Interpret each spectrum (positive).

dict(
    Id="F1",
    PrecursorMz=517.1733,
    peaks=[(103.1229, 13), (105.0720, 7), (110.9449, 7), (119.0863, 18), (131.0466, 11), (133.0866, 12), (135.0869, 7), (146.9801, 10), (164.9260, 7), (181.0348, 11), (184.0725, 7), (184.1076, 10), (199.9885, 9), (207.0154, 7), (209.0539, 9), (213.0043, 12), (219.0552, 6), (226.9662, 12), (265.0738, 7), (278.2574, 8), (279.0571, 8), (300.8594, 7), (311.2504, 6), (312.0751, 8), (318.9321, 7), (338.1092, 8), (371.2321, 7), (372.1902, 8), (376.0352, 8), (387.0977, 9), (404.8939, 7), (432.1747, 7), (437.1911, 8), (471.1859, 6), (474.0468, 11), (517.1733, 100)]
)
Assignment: By mass alone: 133.0866 C6H13O3+, 119.0863 C9H11+, 103.1229 C5H15N2+. Commonly read as 133.0866 (polyethylene glycol unit), though other structures fit. Formula: undetermined. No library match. Eluted at 375 s.

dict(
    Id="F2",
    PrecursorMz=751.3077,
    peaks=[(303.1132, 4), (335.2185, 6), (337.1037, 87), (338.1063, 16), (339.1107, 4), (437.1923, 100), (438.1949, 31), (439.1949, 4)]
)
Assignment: Ranked ion formulas (unconfirmed): C40H51N2O8S2+ (score 0.27, explains 97%). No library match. Eluted at 384 s.

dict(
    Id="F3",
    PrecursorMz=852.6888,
    peaks=[(87.9782, 10), (125.0002, 10, "C2H6O4P+"), (155.1792, 8, "C11H23+"), (169.0719, 10), (170.1956, 8), (176.0675, 10), (184.0728, 100, "C5H15NO4P+"), (185.0801, 8, "C9H13O4+"), (210.0608, 9), (254.8210, 7), (274.1208, 8), (295.0941, 8, "C11H20O7P+"), (312.0395, 10), (315.1902, 9), (324.8699, 8), (336.1742, 9), (341.0723, 8), (357.2066, 8, "C22H29O4+"), (367.2322, 9), (375.0908, 9), (391.8717, 7), (404.0577, 9), (417.9936, 7), (423.7847, 7), (460.9030, 11), (478.8755, 7), (495.2921, 11), (513.2680, 11), (536.8803, 7), (613.8499, 7), (640.7491, 8), (650.1122, 10), (678.9666, 8), (733.7331, 8), (822.6339, 7, "C48H89NO7P+"), (850.5421, 9)]
)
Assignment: A weak lead: PC O-42:4, C50H94NO7P, [M+H]+. A better scan would help confirm this. Estimated probability 0.67. Eluted at 499 s.

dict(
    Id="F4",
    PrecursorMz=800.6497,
    peaks=[(113.1391, 11), (121.1065, 9), (125.0020, 7), (134.9964, 10), (146.9820, 9), (147.0133, 10), (158.8103, 7), (166.9792, 10), (167.0897, 8), (184.0727, 100, "C5H15NO4P+"), (184.1035, 11), (185.0684, 9), (204.0905, 10), (207.9968, 7), (245.0969, 7), (246.1125, 7, "C14H16NO3+"), (258.0802, 8), (274.1597, 8, "C20H20N+"), (281.1021, 10), (288.9788, 7), (327.3354, 10), (341.0385, 10), (342.7992, 7), (354.0456, 7), (367.2809, 7), (380.7630, 8), (432.8759, 8), (510.1012, 8), (539.8818, 7), (586.7266, 7), (619.5651, 7, "C40H75O4+"), (659.2814, 12), (717.2191, 8), (738.5536, 8), (798.6294, 8), (800.6509, 13, "precursor")]
)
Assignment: A weak lead: PC O-38:2, C46H90NO7P, [M+H]+. Estimated probability 0.70. Eluted at 519 s.

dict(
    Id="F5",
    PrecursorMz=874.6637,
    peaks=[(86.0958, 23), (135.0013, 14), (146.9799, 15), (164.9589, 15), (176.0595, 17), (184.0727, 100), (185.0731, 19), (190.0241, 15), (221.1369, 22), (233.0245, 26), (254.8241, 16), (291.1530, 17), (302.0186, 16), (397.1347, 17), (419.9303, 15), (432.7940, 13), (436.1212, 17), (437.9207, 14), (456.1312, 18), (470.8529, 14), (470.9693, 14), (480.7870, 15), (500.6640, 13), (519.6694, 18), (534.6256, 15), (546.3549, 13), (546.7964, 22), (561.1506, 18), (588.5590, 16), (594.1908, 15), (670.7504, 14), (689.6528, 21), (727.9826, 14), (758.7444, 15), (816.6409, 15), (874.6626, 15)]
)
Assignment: Ion formula probably C52H93NO7P+. A better scan would help confirm this. Eluted at 547 s.

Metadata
Organism or sample type: Homo sapiens
Acquired on: maXis
Run details: method: C18 reversed-phase, positive ESI, maXis qTOF; material: mouth rinse
Study: Cross Sectional CF Sputum Samples
